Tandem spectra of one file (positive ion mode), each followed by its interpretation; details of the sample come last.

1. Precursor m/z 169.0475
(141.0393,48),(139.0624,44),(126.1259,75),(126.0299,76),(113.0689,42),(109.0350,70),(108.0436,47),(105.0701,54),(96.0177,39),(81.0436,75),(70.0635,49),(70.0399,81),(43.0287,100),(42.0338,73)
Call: No formula scored well. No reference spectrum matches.

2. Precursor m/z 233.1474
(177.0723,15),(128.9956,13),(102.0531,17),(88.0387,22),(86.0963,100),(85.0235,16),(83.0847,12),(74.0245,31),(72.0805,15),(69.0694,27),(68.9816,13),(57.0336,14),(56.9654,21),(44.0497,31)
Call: Low-mass fragments fit 88.0387 C3H6NO2+, 86.0963 C5H12N+, 83.0847 C6H11+, 72.0805 C4H10N+, 69.0694 C5H9+. No formula scored well. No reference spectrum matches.

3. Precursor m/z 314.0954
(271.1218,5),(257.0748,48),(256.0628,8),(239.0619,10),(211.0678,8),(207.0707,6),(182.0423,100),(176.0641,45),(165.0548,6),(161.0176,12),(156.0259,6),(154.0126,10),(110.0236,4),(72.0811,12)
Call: Ion C10H17N3NaO7+, likely [M+Na]+ of C10H17N3O7; structure open. Estimated probability 0.80.
Peak assignments: m/z 72.0811 C4H10N+ | m/z 110.0236 C5H4NO2+ | m/z 154.0126 C6H4NO4+ | m/z 161.0176 C2H6N2NaO5+ | m/z 165.0548 C9H9O3+ | m/z 176.0641 C3H11N3NaO4+ | m/z 182.0423 C6H9NNaO4+ | m/z 211.0678 C7H12N2NaO4+ | m/z 239.0619 C8H12N2NaO5+

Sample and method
Species: Homo sapiens
Acquired on: 6545 Q-TOF LC/MS
Study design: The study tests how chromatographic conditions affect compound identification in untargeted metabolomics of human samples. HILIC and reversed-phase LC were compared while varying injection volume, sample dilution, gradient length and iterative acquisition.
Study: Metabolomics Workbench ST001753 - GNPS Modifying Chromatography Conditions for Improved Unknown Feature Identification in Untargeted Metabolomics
Tags: GNPS
Repository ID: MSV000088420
